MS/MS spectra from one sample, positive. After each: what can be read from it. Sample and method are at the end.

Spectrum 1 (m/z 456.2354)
60.045 : 0.408 [C2H6NO+],
74.097 : 1.000 [C4H12N+],
81.070 : 0.358 [C6H9+],
95.086 : 0.417 [C7H11+],
109.102 : 0.329 [C8H13+],
121.101 : 0.328,
136.062 : 0.742,
159.117 : 0.515,
173.132 : 0.412,
342.242 : 0.792 [C22H32NO2+ (C2H3NaO4 lost)]
Result: Ion formula probably C24H35NNaO6+. This ion alone may not settle the call. RT = 7.7 min

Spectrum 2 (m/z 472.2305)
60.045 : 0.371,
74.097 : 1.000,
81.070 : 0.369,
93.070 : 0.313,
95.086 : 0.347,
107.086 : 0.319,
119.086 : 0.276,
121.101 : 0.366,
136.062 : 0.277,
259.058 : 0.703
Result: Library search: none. No formula scored well. Small ions: 119.086 C9H11+, 107.086 C8H11+, 95.086 C7H11+, 93.070 C7H9+, 81.070 C6H9+. RT = 7.9 min

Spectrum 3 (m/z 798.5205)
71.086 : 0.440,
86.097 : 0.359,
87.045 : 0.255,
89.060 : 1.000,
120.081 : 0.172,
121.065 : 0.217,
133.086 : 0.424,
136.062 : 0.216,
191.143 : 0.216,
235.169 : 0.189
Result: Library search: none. No formula scored well. Small ions: 121.065 C8H9O+, 120.081 C8H10N+, 89.060 C4H9O2+, 87.045 C4H7O2+, 86.097 C5H12N+, 71.086 C5H11+. Commonly read as 120.081 (phenylalanine immonium), 89.060 (polyethylene glycol unit), 86.097 (leucine or isoleucine immonium), though other structures fit. RT = 7.8 min

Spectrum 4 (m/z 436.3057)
57.071 : 0.112 [C4H9+],
74.097 : 1.000 [C4H12N+],
107.086 : 0.063 [C8H11+],
121.101 : 0.108,
131.086 : 0.093,
133.101 : 0.095,
157.101 : 0.058,
171.117 : 0.065,
185.132 : 0.063 [C14H17+],
381.203 : 0.215
Result: Ion formula probably C25H42NO5+. RT = 8.1 min

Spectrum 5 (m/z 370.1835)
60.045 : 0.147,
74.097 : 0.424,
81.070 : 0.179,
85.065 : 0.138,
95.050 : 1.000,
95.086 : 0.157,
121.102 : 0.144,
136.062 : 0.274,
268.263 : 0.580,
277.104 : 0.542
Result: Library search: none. No formula scored well. Small ions: 95.086 C7H11+, 95.050 C6H7O+, 81.070 C6H9+. RT = 7.8 min

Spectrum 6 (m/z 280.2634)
55.055 : 0.317 [C4H7+],
57.071 : 0.322 [C4H9+],
67.055 : 0.452 [C5H7+],
69.071 : 0.593 [C5H9+],
81.070 : 0.651 [C6H9+ (C12H25NO lost)],
83.086 : 0.459 [C6H11+ (C12H23NO lost)],
93.070 : 0.280 [C7H9+ (C11H25NO lost)],
95.086 : 1.000 [C7H11+ (C11H23NO lost)],
97.102 : 0.290 [C7H13+ (C11H21NO lost)],
109.102 : 0.364 [C8H13+ (C10H21NO lost)]
Result: Tentatively the lipid FA 18:2 amide (C18H33NO, [M+H]+). RT = 8.2 min

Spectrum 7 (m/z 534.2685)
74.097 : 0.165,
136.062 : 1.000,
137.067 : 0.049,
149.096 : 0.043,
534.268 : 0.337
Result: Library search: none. No formula scored well. Small ions: 74.097 C4H12N+. RT = 7.7 min

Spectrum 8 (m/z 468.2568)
57.071 : 0.129 [C4H9+],
60.045 : 0.130 [C2H6NO+],
69.070 : 0.102 [C5H9+],
74.097 : 1.000 [C4H12N+],
81.070 : 0.153 [C6H9+],
93.070 : 0.110 [C7H9+],
95.086 : 0.122 [C7H11+],
107.086 : 0.126 [C8H11+],
133.101 : 0.096,
136.062 : 0.098
Result: Ion formula probably C22H39NNaO8+. This ion alone may not settle the call. RT = 8.1 min

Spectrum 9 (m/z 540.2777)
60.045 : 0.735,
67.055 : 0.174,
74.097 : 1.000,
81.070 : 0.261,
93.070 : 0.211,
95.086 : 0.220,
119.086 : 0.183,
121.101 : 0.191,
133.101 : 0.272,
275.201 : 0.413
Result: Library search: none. No formula scored well. Small ions: 119.086 C9H11+, 95.086 C7H11+, 93.070 C7H9+, 81.070 C6H9+. RT = 8.0 min

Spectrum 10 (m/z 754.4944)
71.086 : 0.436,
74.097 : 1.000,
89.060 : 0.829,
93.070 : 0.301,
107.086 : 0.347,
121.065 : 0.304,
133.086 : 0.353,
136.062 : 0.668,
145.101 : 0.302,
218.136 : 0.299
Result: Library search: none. No formula scored well. Small ions: 121.065 C8H9O+, 107.086 C8H11+, 93.070 C7H9+, 89.060 C4H9O2+, 74.097 C4H12N+, 71.086 C5H11+. Commonly read as 89.060 (polyethylene glycol unit), though other structures fit. RT = 7.8 min

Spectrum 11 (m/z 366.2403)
57.071 : 0.094 [C4H9+],
60.045 : 0.062 [C2H6NO+],
74.097 : 0.911 [C4H12N+],
81.070 : 0.072 [C6H9+],
95.086 : 0.070 [C7H11+],
107.086 : 0.061 [C8H11+],
109.102 : 0.053 [C8H13+],
121.102 : 0.050,
136.062 : 0.078,
366.240 : 1.000 [C22H33NNaO2+ precursor]
Result: Ion C22H33NNaO2+, likely [M+Na]+ of C22H33NO2; structure open. This ion alone may not settle the call. RT = 8.0 min

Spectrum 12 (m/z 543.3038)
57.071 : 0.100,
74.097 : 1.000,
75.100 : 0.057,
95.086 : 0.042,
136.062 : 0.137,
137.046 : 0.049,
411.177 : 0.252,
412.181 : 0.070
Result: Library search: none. No formula scored well. Small ions: 74.097 C4H12N+. RT = 7.7 min

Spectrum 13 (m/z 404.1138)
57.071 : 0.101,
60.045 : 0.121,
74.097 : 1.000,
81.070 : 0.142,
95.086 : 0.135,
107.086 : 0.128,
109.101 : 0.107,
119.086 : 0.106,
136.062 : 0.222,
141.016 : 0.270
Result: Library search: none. No formula scored well. Small ions: 119.086 C9H11+, 109.101 C8H13+, 107.086 C8H11+, 95.086 C7H11+, 81.070 C6H9+. RT = 7.7 min

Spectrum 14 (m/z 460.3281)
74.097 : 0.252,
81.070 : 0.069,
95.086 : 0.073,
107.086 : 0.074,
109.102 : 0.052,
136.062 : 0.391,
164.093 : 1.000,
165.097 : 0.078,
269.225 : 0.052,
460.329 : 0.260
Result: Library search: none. Tentative formulas, best first: C25H42N5O3+ 0.23. Small ions: 164.093 C7H10N5+, 109.102 C8H13+, 107.086 C8H11+, 95.086 C7H11+, 81.070 C6H9+. RT = 8.1 min

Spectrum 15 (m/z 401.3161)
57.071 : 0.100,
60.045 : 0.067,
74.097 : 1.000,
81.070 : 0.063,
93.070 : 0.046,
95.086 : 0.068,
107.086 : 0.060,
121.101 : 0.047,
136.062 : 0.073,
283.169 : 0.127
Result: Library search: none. Tentative formulas, best first: C25H41N2O2+ 0.61. The first would be C25H40N2O2 as [M+H]+. Assuming C25H41N2O2+: assigned ions: 107.086 C8H11+, 95.086 C7H11+, 93.070 C7H9+, 81.070 C6H9+, 74.097 C4H12N+, 60.045 C2H6NO+, 57.071 C4H9+. RT = 7.9 min

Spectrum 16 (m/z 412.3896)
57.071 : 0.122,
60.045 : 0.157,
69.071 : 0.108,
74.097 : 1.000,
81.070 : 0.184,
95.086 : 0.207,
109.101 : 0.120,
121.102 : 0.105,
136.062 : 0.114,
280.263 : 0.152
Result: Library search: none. No formula scored well. Small ions: 109.101 C8H13+, 95.086 C7H11+, 81.070 C6H9+. RT = 8.1 min

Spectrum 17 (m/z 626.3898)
74.097 : 0.394,
81.070 : 0.108 [C6H9+],
89.060 : 0.630 [C4H9O2+],
91.055 : 0.199 [C7H7+],
95.086 : 0.120 [C7H11+],
119.086 : 1.000 [C9H11+],
133.086 : 0.249,
136.062 : 0.154,
145.101 : 0.111,
239.143 : 0.125 [C17H19O+]
Result: Ion formula probably C33H56NO10+. This spectrum alone may not be enough to confirm it. RT = 8.1 min

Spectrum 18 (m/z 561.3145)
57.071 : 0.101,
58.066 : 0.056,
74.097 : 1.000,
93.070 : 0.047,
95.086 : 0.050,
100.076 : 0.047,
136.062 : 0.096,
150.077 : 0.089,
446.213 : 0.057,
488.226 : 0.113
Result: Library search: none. No formula scored well. Small ions: 150.077 C6H8N5+. RT = 7.9 min

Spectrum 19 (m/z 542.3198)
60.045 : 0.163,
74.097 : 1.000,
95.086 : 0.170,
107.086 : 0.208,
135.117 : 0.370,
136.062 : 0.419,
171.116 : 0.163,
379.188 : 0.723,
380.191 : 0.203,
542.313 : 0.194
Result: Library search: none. No formula scored well. Small ions: 107.086 C8H11+, 95.086 C7H11+, 74.097 C4H12N+. RT = 8.1 min

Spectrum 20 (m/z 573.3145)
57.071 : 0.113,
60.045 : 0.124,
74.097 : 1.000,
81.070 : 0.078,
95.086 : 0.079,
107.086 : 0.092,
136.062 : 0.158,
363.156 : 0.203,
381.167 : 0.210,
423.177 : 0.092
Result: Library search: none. No formula scored well. Small ions: 107.086 C8H11+, 95.086 C7H11+, 81.070 C6H9+. RT = 7.9 min

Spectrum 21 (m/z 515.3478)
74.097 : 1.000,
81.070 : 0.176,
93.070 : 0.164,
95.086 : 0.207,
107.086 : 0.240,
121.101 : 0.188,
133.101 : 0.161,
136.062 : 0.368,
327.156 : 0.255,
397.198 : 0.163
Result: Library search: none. No formula scored well. Small ions: 107.086 C8H11+, 95.086 C7H11+, 93.070 C7H9+, 81.070 C6H9+, 74.097 C4H12N+. RT = 7.7 min

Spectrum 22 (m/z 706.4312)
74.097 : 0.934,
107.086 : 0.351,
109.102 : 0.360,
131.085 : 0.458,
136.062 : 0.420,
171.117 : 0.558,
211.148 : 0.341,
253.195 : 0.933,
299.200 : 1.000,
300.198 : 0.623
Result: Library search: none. No formula scored well. Small ions: 109.102 C8H13+, 107.086 C8H11+. RT = 7.7 min

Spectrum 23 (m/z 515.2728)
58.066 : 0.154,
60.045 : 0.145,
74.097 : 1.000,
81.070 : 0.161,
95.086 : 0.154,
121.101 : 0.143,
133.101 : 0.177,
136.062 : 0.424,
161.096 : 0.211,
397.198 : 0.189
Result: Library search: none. No formula scored well. Small ions: 161.096 C11H13O+, 95.086 C7H11+, 81.070 C6H9+, 74.097 C4H12N+. RT = 7.8 min

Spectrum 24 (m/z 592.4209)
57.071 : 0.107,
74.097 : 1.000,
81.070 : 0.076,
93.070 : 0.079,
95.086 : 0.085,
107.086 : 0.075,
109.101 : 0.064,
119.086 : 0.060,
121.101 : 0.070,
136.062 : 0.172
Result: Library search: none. No formula scored well. Small ions: 119.086 C9H11+, 109.101 C8H13+, 107.086 C8H11+, 95.086 C7H11+, 93.070 C7H9+, 81.070 C6H9+, 74.097 C4H12N+. RT = 8.1 min

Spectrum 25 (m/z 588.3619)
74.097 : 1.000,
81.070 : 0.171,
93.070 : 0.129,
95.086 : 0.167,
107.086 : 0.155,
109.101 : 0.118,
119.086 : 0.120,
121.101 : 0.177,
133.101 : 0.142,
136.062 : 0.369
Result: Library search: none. No formula scored well. Small ions: 119.086 C9H11+, 109.101 C8H13+, 107.086 C8H11+, 93.070 C7H9+, 81.070 C6H9+. RT = 7.8 min

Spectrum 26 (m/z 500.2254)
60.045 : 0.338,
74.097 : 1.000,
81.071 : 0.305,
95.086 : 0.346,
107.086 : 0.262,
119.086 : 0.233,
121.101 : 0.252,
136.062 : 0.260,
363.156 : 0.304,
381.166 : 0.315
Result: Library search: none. No formula scored well. Small ions: 119.086 C9H11+, 107.086 C8H11+, 95.086 C7H11+. RT = 8.0 min

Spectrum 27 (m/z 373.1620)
74.097 : 1.000,
81.070 : 0.369 [C6H9+],
95.086 : 0.267 [C7H11+],
107.086 : 0.450 [C8H11+],
135.081 : 0.509 [C9H11O+],
137.059 : 0.300 [C8H9O2+],
163.075 : 0.807 [C10H11O2+],
186.104 : 0.833 [C13H14O+•],
219.102 : 0.904 [C13H15O3+ (C6H11NaO3 lost)],
373.159 : 0.481 [C19H26NaO6+ precursor]
Result: Ion formula probably C19H26NaO6+. RT = 8.2 min

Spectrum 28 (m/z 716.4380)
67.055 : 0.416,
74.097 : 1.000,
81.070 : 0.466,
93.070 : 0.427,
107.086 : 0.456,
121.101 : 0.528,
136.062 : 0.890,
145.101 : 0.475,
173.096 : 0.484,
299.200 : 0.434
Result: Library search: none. No formula scored well. Small ions: 107.086 C8H11+, 93.070 C7H9+, 81.070 C6H9+, 67.055 C5H7+. RT = 7.9 min

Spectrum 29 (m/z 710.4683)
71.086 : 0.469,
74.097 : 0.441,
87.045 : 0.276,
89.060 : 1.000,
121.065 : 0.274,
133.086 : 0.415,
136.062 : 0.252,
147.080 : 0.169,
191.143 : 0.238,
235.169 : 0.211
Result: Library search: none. No formula scored well. Small ions: 121.065 C8H9O+, 89.060 C4H9O2+, 87.045 C4H7O2+. Commonly read as 89.060 (polyethylene glycol unit), though other structures fit. RT = 7.8 min

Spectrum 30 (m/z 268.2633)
56.050 : 0.247 [C3H6N+],
57.071 : 0.244 [C4H9+],
69.071 : 0.410 [C5H9+ (C12H25NO lost)],
81.070 : 0.384 [C6H9+ (C11H25NO lost)],
83.086 : 0.306 [C6H11+ (C11H23NO lost)],
95.086 : 0.426 [C7H11+ (C10H23NO lost)],
109.102 : 0.450 [C8H13+ (C9H21NO lost)],
145.065 : 0.264,
161.096 : 0.267,
268.263 : 1.000 [C17H34NO+ precursor]
Result: Ion formula probably C17H34NO+. RT = 7.9 min

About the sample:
Source given for the study: environmental samples
Instrument: Q Exactive HF
Preparation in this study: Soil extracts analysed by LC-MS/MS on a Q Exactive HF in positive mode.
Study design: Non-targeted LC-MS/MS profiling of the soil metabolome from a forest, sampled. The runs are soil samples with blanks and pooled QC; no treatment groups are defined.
Setting: forest
Method: positive mode LC-MS/MS, Q Exactive HF
Material: forest soil
Study: Tuebingen Forest Soil Meta-Metabolome
Keywords: Soil, Meta-Metabolome
